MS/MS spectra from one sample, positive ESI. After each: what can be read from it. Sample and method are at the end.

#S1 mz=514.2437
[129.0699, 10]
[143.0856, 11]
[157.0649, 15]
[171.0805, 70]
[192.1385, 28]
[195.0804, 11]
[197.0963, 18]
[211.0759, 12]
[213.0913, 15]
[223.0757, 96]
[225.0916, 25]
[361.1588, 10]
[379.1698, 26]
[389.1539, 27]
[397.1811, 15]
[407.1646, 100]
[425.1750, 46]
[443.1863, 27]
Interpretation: Composition C28H36NO8+; not identified further. Retention 7.9 min.

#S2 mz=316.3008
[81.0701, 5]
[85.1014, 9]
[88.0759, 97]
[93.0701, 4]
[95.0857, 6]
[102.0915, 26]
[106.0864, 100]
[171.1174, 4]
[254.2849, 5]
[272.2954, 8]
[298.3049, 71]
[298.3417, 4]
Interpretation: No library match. No confident formula. Small ions: 106.0864 C4H12NO2+, 102.0915 C5H12NO+, 95.0857 C7H11+, 88.0759 C4H10NO+, 85.1014 C6H13+. Retention 9.8 min.

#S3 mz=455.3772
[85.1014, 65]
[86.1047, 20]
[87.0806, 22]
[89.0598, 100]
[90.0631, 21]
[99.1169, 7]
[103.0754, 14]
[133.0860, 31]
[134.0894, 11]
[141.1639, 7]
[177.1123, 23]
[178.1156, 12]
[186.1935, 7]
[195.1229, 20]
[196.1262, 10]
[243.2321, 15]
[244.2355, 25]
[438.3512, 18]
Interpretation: Best ion formula, uncertain: C23H52NO7+. The selected precursor is its M+1 isotope peak. Retention 10.7 min.

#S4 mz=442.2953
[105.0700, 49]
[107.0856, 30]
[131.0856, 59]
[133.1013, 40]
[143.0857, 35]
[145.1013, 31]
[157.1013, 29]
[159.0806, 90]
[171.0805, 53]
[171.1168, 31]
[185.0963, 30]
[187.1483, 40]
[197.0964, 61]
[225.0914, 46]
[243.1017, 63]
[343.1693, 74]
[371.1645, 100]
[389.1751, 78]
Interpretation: Composition C27H40NO4+; not identified further. This scan alone may not settle the call. Retention 9.5 min.

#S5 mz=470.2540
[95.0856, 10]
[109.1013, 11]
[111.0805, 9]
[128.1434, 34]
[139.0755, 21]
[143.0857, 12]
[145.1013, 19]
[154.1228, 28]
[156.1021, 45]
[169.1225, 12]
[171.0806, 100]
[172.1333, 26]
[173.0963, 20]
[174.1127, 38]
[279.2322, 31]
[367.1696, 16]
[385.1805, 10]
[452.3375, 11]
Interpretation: Best ion formula, uncertain: C27H36NO6+. Retention 9.9 min.

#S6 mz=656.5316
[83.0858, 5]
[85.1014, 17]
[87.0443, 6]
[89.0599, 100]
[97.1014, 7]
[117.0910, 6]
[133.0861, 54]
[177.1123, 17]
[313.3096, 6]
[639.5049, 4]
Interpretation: [M+NH4]+ of C34H70O10; a weak lead is CCCCCCCCCCCCCCCCOCCOCCOCCOCCOCCOCCOCCOCCOCCO or something close to it. Likely class: Organooxygen compounds. Retention 11.9 min.
Structure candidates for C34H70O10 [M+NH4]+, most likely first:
CCCCCCCCCCCCCCCCOCCOCCOCCOCCOCCOCCOCCOCCOCCO, p=0.67
none of these, p=0.33

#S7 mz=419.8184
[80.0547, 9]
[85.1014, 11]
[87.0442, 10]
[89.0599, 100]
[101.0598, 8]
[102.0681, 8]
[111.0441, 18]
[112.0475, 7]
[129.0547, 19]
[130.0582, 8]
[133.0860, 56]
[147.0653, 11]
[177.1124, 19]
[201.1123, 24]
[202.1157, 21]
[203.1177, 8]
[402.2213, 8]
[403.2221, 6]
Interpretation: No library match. No confident formula. Small ions: 147.0653 C6H11O4+, 133.0860 C6H13O3+, 129.0547 C6H9O3+, 111.0441 C6H7O2+, 89.0599 C4H9O2+. Retention 10.1 min.

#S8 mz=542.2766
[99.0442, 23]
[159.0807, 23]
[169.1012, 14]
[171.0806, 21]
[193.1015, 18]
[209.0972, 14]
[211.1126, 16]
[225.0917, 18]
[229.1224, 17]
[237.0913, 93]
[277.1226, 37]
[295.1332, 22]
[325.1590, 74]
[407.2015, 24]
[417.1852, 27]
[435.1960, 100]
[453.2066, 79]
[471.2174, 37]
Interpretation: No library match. No confident formula. Small ions: 169.1012 C13H13+, 99.0442 C5H7O2+. Retention 7.8 min.

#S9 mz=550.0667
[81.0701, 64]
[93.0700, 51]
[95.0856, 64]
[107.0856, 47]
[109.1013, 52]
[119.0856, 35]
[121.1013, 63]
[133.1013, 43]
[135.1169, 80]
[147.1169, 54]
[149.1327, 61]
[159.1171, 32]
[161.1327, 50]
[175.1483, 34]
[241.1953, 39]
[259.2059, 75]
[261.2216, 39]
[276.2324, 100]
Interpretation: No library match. No confident formula. Small ions: 149.1327 C11H17+, 135.1169 C10H15+, 121.1013 C9H13+, 95.0856 C7H11+, 81.0701 C6H9+. Retention 9.7 min.

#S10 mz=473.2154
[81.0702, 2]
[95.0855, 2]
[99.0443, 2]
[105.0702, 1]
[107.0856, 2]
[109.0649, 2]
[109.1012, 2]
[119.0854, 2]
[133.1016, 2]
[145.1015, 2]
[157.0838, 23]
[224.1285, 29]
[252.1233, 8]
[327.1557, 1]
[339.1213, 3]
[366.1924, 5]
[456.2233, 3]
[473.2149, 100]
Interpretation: Composition C24H34NaO8+; not identified further. Another ion of the same compound would help confirm this. Retention 8.1 min.

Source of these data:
Source given for the study: environmental samples
Instrument: Q Exactive
Preparation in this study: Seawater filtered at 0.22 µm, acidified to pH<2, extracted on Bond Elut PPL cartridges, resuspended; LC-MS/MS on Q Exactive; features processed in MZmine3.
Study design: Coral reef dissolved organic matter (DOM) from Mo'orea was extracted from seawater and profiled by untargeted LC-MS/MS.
Method: Q Exactive LC-MS/MS, PPL extract
Setting: coral reef, Mo'orea
Material: seawater DOM (PPL extract)
Dataset: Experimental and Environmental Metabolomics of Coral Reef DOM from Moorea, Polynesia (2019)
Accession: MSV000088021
